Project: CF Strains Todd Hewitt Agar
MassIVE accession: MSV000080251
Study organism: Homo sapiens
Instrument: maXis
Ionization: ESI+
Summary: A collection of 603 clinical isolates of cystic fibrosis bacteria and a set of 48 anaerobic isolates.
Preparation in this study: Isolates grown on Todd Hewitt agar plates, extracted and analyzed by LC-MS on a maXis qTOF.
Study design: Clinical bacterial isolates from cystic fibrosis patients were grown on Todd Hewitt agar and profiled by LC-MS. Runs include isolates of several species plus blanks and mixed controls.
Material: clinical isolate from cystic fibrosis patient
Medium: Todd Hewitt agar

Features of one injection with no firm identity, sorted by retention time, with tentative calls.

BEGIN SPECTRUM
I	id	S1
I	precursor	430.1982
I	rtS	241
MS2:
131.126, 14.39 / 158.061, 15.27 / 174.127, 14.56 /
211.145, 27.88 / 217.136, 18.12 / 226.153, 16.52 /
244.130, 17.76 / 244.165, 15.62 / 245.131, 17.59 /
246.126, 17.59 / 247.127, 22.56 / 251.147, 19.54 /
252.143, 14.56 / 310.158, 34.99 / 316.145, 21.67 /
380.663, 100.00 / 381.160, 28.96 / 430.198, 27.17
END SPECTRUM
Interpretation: Low-mass fragments fit 174.127 C12H16N+.

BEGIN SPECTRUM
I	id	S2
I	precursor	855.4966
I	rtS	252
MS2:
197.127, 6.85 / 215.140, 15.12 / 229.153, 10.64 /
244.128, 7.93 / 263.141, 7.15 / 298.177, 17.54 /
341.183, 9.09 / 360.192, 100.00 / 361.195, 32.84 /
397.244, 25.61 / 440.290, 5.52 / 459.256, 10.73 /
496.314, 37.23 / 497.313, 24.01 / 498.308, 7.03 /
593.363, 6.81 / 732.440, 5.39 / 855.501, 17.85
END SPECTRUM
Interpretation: Best ion formula, uncertain: C43H67N8O10+.
Peak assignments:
  197.127 C10H17N2O2+
  215.140 C10H19N2O3+
  229.153 C11H21N2O3+
  855.501 precursor
Candidates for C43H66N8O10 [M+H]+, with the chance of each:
  22% CC(C)C(NC(=O)C(NC(=O)C1CCCN1C(=O)C(N)C(C)O)C(C)C)C(=O)NC(C(=O)N1CCCC1C(=O)N1CCCC1C(=O)NC(Cc1ccccc1)C(=O)O)C(C)C
  78% not listed

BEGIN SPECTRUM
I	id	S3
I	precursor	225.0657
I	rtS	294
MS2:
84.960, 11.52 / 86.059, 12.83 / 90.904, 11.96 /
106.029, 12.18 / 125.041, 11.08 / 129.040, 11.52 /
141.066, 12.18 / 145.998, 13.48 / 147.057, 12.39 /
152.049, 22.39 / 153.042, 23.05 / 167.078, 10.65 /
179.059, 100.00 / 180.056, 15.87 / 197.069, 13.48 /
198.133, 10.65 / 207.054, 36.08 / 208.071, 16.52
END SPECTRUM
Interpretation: Likely phenazine-1-carboxylic acid, O=C(O)c1cccc2nc3ccccc3nc12 or a close isomer (C13H8N2O2, [M+H]+).

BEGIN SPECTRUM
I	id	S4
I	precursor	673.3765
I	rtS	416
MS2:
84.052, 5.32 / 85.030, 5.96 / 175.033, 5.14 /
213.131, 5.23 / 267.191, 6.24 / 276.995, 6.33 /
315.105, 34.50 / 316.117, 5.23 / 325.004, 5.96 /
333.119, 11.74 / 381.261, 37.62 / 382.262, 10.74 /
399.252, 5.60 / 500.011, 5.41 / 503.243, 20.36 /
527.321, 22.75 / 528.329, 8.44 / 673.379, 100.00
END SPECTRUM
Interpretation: Best ion formula, uncertain: C32H58NaO13+.
Peak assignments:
  267.191 C14H28NaO3+
  333.119 C14H21O9+
  673.379 precursor
Candidates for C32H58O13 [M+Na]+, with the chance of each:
  39% Rha-Rha-C10-C10, CCCCCCCC(CC(=O)O)OC(=O)CC(CCCCCCC)OC1OC(C)C(O)C(O)C1OC1OC(C)C(O)C(O)C1O
  9% CCCCCCCC(CC(=O)O)OC(=O)CC(CCCCCCC)OC1OC(C)C(O)C(OC2OC(C)C(O)C(O)C2O)C1O
  9% CCCCCC(C)C(CC(=O)O)OC(=O)CC(OC1OC(C)C(O)C(O)C1OC1OC(C)C(O)C(O)C1O)C(C)CCCCC
  3% CC1OC(OC2C(OCCCCCCCCCC(=O)OCCCCCCCCCC(=O)O)OC(C)C(O)C2O)C(O)C(O)C1O
  40% not listed

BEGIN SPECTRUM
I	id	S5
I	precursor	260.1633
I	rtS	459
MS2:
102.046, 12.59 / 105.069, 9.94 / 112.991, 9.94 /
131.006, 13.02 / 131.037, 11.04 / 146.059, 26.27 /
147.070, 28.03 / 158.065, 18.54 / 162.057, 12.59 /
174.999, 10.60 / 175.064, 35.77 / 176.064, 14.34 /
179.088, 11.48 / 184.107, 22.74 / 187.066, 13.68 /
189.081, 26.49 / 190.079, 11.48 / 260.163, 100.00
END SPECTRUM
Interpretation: Best ion formula, uncertain: C16H22NO2+.

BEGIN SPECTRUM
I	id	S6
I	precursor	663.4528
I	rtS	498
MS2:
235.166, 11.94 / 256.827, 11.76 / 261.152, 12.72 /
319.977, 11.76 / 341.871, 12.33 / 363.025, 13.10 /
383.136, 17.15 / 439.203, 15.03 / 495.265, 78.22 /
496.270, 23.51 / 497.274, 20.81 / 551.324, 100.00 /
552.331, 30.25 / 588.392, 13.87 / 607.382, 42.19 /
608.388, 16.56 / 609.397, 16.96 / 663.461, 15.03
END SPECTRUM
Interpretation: Tentatively Tris(2,4-di-tert-butylphenyl)phosphate, CC(C)(C)c1ccc(OP(=O)(Oc2ccc(C(C)(C)C)cc2C(C)(C)C)Oc2ccc(C(C)(C)C)cc2C(C)(C)C)c(C(C)(C)C)c1 or a related isomer (C42H63O4P, [M+H]+).

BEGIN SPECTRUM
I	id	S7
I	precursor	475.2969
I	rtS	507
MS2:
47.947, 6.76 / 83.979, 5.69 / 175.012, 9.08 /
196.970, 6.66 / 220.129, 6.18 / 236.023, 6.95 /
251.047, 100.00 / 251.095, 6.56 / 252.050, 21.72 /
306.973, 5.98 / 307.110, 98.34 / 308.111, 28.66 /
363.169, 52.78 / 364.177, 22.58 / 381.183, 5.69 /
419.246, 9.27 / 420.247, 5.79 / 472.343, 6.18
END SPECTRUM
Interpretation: C28H44O4P+; most likely C28H43O4P as [M+H]+. No structure assigned. A better scan would help confirm this.
Peak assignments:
  307.110 C16H20O4P+ (C12H24 lost)
  363.169 C20H28O4P+ (C8H16 lost)
Candidates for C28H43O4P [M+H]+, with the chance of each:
  24% CC(C)(C)CC(C)(C)c1ccc(OP(=O)(O)Oc2ccc(C(C)(C)CC(C)(C)C)cc2)cc1
  3% bis(4-octylphenyl) hydrogen phosphate, CCCCCCCCc1ccc(OP(=O)(O)Oc2ccc(CCCCCCCC)cc2)cc1
  3% bis(2,4-ditert-butylphenyl) hydrogen phosphate, CC(C)(C)c1ccc(OP(=O)(O)Oc2ccc(C(C)(C)C)cc2C(C)(C)C)c(C(C)(C)C)c1
  70% not listed

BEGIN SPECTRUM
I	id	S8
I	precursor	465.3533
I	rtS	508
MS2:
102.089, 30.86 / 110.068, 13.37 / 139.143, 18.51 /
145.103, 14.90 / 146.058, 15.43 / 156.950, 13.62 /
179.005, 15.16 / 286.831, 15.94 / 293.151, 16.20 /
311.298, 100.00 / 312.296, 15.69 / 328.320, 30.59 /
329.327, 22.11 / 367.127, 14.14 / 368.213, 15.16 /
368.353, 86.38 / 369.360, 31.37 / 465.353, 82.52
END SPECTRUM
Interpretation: No annotation.
